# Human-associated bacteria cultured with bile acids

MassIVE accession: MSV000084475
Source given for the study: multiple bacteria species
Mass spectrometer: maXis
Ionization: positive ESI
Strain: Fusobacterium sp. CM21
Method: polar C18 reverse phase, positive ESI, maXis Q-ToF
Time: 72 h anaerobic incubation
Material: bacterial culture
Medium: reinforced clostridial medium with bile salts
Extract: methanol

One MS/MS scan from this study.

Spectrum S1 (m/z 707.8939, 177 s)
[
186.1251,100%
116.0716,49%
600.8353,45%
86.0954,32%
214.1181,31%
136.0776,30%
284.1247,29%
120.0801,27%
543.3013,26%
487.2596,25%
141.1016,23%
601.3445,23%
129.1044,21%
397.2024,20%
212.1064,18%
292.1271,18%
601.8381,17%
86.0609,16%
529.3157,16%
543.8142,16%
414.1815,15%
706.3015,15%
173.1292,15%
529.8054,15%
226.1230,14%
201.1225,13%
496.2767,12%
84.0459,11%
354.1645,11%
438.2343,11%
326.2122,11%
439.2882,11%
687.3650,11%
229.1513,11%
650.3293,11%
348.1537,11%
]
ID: By mass alone: 120.0801 C8H10N+, 86.0609 C4H8NO+.
